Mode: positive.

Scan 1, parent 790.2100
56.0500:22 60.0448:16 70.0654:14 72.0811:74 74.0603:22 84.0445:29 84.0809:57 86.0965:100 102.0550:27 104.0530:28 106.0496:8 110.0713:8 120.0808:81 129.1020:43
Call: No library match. Formula: undetermined. Fragments with one fitting formula: 120.0808 C8H10N+, 86.0965 C5H12N+, 72.0811 C4H10N+. Possible markers: 120.0808 (phenylalanine immonium), 86.0965 (leucine or isoleucine immonium). Retention 4.3 min.

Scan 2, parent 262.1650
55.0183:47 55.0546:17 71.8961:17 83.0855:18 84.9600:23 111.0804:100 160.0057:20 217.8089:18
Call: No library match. Tentative formulas, best first: C12H24NO5+, score 0.45. Fragments with one fitting formula: 111.0804 C7H11O+, 83.0855 C6H11+, 55.0183 C3H3O+. Retention 3.4 min.

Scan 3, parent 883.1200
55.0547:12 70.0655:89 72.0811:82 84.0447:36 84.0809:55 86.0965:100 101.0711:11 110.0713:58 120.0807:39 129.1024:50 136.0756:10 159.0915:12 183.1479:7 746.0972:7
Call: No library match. Formula: undetermined. Fragments with one fitting formula: 86.0965 C5H12N+, 72.0811 C4H10N+, 70.0655 C4H8N+. Possible markers: 86.0965 (leucine or isoleucine immonium), 70.0655 (proline immonium). Retention 4.5 min.

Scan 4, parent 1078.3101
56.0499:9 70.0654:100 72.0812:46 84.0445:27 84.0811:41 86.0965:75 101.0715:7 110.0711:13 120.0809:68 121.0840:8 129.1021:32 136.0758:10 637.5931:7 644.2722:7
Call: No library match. Formula: undetermined. Fragments with one fitting formula: 120.0809 C8H10N+, 86.0965 C5H12N+, 70.0654 C4H8N+. Possible markers: 120.0809 (phenylalanine immonium), 86.0965 (leucine or isoleucine immonium), 70.0654 (proline immonium). Retention 4.7 min.

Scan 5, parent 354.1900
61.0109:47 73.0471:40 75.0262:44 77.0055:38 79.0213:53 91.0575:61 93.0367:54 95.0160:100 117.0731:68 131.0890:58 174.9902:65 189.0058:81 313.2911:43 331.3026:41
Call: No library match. Formula: undetermined. Retention 8.3 min.

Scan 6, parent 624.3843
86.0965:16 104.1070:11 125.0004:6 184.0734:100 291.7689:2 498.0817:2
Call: Main product ions: 184.0734 C5H15NO4P+, 125.0004 C2H6O4P+, 104.1070 C5H14NO+, 86.0965 C5H12N+. A weak lead: PC 22:1;O2, C30H58NO10P, [M+H]+. Estimated probability 0.93. Retention 6.2 min.

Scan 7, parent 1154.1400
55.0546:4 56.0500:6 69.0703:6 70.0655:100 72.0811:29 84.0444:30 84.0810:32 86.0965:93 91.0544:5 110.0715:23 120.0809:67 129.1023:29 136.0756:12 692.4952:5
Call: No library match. Formula: undetermined. Fragments with one fitting formula: 120.0809 C8H10N+, 86.0965 C5H12N+, 70.0655 C4H8N+. Possible markers: 120.0809 (phenylalanine immonium), 86.0965 (leucine or isoleucine immonium), 70.0655 (proline immonium). Retention 4.6 min.

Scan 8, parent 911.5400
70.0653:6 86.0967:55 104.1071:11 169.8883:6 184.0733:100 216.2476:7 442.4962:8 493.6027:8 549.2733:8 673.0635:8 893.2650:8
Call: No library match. Formula: undetermined. Fragments with one fitting formula: 104.1071 C5H14NO+, 86.0967 C5H12N+, 70.0653 C4H8N+. Retention 6.9 min.

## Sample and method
Source: Mus musculus
Acquired on: Q Exactive
Preparation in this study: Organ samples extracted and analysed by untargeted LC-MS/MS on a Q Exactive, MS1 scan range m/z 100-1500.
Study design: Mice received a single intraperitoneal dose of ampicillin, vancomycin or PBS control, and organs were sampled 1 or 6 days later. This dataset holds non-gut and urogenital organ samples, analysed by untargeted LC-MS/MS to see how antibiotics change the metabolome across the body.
Sex: female
Material: lung
Study: ABX 3D Mouse Plates 22-28
Tags: 3DMouse
